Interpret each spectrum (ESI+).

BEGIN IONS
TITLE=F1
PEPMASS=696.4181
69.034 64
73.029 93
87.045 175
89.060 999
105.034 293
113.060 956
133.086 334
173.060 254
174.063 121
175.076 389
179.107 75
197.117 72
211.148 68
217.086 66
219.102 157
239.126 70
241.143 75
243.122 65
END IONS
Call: Fragments with one fitting formula: 113.060 C6H9O2+, 89.060 C4H9O2+, 87.045 C4H7O2+, 73.029 C3H5O2+, 69.034 C4H5O+. Often a marker: 89.060 (polyethylene glycol unit); isomers are possible. No confident formula. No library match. RT = 10.6 min

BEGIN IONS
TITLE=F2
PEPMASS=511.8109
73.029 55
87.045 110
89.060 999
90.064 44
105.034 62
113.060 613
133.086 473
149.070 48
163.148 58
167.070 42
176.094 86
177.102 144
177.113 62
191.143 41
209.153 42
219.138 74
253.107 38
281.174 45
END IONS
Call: Fragments with one fitting formula: 113.060 C6H9O2+, 89.060 C4H9O2+, 87.045 C4H7O2+, 73.029 C3H5O2+. Often a marker: 89.060 (polyethylene glycol unit); isomers are possible. No confident formula. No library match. RT = 10.7 min

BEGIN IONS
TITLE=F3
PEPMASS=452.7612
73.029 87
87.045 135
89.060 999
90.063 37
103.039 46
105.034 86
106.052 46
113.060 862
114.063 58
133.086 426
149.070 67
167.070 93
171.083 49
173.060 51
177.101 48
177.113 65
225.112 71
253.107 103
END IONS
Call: Fragments with one fitting formula: 113.060 C6H9O2+, 89.060 C4H9O2+, 87.045 C4H7O2+, 73.029 C3H5O2+. Often a marker: 89.060 (polyethylene glycol unit); isomers are possible. No confident formula. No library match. RT = 10.7 min

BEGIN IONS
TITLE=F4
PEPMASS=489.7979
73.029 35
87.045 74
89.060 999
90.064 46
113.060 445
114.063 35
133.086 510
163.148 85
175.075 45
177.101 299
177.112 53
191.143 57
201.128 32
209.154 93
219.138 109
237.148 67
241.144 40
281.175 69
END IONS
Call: Fragments with one fitting formula: 113.060 C6H9O2+, 89.060 C4H9O2+, 87.045 C4H7O2+. Often a marker: 89.060 (polyethylene glycol unit); isomers are possible. No confident formula. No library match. RT = 10.7 min

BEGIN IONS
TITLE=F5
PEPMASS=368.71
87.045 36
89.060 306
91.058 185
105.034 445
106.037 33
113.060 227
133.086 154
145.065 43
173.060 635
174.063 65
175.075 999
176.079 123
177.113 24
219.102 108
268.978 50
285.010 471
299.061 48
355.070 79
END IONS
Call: Fragments with one fitting formula: 113.060 C6H9O2+, 89.060 C4H9O2+. Often a marker: 89.060 (polyethylene glycol unit); isomers are possible. No confident formula. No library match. RT = 10.6 min

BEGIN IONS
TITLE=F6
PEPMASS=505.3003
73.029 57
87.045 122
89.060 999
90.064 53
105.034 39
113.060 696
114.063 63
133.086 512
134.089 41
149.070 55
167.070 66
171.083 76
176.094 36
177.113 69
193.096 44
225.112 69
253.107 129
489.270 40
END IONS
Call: Fragments with one fitting formula: 113.060 C6H9O2+, 89.060 C4H9O2+, 87.045 C4H7O2+, 73.029 C3H5O2+. Often a marker: 89.060 (polyethylene glycol unit); isomers are possible. No confident formula. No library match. RT = 10.6 min

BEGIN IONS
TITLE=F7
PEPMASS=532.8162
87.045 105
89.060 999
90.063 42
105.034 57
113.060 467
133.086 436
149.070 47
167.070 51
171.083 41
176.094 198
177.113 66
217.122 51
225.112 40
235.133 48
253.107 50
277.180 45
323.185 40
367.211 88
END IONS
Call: Fragments with one fitting formula: 113.060 C6H9O2+, 89.060 C4H9O2+, 87.045 C4H7O2+. Often a marker: 89.060 (polyethylene glycol unit); isomers are possible. No confident formula. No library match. RT = 10.6 min

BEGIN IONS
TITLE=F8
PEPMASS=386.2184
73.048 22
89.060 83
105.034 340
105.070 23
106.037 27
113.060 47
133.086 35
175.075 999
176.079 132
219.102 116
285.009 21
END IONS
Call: Fragments with one fitting formula: 89.060 C4H9O2+. No confident formula. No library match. RT = 10.6 min

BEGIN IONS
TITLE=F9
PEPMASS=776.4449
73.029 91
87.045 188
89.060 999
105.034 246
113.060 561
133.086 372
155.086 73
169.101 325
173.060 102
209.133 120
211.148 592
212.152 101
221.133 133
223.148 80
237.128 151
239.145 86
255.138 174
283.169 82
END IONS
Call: Fragments with one fitting formula: 113.060 C6H9O2+, 89.060 C4H9O2+, 87.045 C4H7O2+, 73.029 C3H5O2+. Often a marker: 89.060 (polyethylene glycol unit); isomers are possible. No confident formula. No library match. RT = 10.7 min

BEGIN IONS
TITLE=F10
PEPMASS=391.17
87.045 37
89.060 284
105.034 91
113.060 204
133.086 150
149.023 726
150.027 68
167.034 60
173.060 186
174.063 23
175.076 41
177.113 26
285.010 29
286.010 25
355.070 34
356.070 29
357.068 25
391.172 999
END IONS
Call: Fragments with one fitting formula: 113.060 C6H9O2+, 89.060 C4H9O2+, 87.045 C4H7O2+. Often a marker: 89.060 (polyethylene glycol unit); isomers are possible. No confident formula. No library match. RT = 10.6 min

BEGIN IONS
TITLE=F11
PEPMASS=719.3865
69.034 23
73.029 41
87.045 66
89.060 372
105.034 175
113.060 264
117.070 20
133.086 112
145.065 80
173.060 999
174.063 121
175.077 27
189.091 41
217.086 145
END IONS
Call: Fragments with one fitting formula: 113.060 C6H9O2+, 89.060 C4H9O2+, 87.045 C4H7O2+. Often a marker: 89.060 (polyethylene glycol unit); isomers are possible. No confident formula. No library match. RT = 10.6 min

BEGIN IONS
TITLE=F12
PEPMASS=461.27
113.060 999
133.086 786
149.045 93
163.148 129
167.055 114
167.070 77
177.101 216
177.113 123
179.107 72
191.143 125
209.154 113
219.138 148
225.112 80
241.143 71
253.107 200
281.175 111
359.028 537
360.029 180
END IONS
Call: Reads as siloxane background ion. (p = 0.95). RT = 10.6 min

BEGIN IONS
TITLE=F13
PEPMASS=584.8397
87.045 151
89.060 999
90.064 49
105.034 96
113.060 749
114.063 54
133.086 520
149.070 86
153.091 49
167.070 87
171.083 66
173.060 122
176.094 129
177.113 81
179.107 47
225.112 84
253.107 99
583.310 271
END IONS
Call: Fragments with one fitting formula: 113.060 C6H9O2+, 89.060 C4H9O2+, 87.045 C4H7O2+. Often a marker: 89.060 (polyethylene glycol unit); isomers are possible. No confident formula. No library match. RT = 10.7 min

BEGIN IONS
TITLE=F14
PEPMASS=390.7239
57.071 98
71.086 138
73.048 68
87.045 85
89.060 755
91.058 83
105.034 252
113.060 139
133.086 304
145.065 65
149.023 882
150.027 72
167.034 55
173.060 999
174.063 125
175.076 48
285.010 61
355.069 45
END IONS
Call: Fragments with one fitting formula: 113.060 C6H9O2+, 89.060 C4H9O2+, 87.045 C4H7O2+, 71.086 C5H11+, 57.071 C4H9+. Often a marker: 89.060 (polyethylene glycol unit); isomers are possible. No confident formula. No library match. RT = 10.7 min

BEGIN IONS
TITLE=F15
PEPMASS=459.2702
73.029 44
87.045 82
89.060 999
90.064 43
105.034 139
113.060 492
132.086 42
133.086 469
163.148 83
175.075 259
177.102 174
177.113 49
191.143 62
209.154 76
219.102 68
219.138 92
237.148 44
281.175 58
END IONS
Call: Fragments with one fitting formula: 113.060 C6H9O2+, 89.060 C4H9O2+, 87.045 C4H7O2+. Often a marker: 89.060 (polyethylene glycol unit); isomers are possible. No confident formula. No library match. RT = 10.6 min

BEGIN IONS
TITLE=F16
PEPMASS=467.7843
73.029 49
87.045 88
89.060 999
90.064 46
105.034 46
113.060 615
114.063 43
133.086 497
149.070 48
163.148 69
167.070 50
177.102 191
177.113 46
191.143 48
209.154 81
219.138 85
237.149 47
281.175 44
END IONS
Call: Fragments with one fitting formula: 113.060 C6H9O2+, 89.060 C4H9O2+, 87.045 C4H7O2+. Often a marker: 89.060 (polyethylene glycol unit); isomers are possible. No confident formula. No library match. RT = 10.6 min

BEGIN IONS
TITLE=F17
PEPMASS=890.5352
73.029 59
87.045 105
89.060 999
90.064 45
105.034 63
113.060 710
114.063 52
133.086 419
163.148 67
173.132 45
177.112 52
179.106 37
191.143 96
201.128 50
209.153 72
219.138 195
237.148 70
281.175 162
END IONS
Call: Fragments with one fitting formula: 113.060 C6H9O2+, 89.060 C4H9O2+, 87.045 C4H7O2+, 73.029 C3H5O2+. Often a marker: 89.060 (polyethylene glycol unit); isomers are possible. No confident formula. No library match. RT = 10.6 min

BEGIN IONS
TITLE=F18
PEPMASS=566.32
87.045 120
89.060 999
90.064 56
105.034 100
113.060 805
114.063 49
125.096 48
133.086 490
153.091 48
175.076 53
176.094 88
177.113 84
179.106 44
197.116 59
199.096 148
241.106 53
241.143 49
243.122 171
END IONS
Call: Fragments with one fitting formula: 113.060 C6H9O2+, 89.060 C4H9O2+, 87.045 C4H7O2+. Often a marker: 89.060 (polyethylene glycol unit); isomers are possible. No confident formula. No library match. RT = 10.6 min

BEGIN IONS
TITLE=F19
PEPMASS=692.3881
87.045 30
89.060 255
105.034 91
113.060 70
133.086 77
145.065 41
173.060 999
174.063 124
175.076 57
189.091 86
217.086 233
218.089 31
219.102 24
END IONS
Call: Fragments with one fitting formula: 113.060 C6H9O2+, 89.060 C4H9O2+. Often a marker: 89.060 (polyethylene glycol unit); isomers are possible. No confident formula. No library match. RT = 10.6 min

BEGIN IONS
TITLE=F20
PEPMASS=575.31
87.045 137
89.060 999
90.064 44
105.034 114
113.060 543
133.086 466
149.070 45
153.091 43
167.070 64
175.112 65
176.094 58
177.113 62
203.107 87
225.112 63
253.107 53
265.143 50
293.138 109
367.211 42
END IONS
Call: Fragments with one fitting formula: 113.060 C6H9O2+, 89.060 C4H9O2+, 87.045 C4H7O2+. Often a marker: 89.060 (polyethylene glycol unit); isomers are possible. No confident formula. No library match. RT = 10.6 min

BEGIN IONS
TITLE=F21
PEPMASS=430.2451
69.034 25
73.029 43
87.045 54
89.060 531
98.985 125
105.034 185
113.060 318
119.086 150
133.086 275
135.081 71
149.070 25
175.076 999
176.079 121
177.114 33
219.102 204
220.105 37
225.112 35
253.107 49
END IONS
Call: Fragments with one fitting formula: 119.086 C9H11+, 113.060 C6H9O2+, 89.060 C4H9O2+, 87.045 C4H7O2+. Often a marker: 89.060 (polyethylene glycol unit); isomers are possible. No confident formula. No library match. RT = 10.6 min

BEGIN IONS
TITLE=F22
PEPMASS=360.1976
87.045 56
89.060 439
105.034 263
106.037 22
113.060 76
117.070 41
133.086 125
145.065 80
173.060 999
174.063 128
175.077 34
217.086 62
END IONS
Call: Fragments with one fitting formula: 113.060 C6H9O2+, 89.060 C4H9O2+, 87.045 C4H7O2+. Often a marker: 89.060 (polyethylene glycol unit); isomers are possible. No confident formula. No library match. RT = 10.6 min

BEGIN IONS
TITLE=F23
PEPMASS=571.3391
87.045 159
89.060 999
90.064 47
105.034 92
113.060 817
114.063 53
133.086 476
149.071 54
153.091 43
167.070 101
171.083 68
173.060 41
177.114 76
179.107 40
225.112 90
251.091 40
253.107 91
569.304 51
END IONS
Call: Fragments with one fitting formula: 113.060 C6H9O2+, 89.060 C4H9O2+, 87.045 C4H7O2+. Often a marker: 89.060 (polyethylene glycol unit); isomers are possible. No confident formula. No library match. RT = 10.6 min

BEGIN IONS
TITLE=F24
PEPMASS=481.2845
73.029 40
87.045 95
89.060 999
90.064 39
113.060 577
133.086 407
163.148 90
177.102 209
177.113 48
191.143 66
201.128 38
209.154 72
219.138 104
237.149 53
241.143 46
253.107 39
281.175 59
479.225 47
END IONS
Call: Fragments with one fitting formula: 113.060 C6H9O2+, 89.060 C4H9O2+, 87.045 C4H7O2+. Often a marker: 89.060 (polyethylene glycol unit); isomers are possible. No confident formula. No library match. RT = 10.7 min

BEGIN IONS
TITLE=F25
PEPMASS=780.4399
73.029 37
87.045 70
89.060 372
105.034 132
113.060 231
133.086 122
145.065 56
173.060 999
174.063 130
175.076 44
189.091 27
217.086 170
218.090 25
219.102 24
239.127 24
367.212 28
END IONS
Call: Fragments with one fitting formula: 113.060 C6H9O2+, 89.060 C4H9O2+, 87.045 C4H7O2+. Often a marker: 89.060 (polyethylene glycol unit); isomers are possible. No confident formula. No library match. RT = 10.7 min

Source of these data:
Sample origin: Theonella swinhoei
Mass spectrometer: Q Exactive
Preparation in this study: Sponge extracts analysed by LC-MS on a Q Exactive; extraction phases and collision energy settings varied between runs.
Title: Theonella swinhoei (white chemotype)
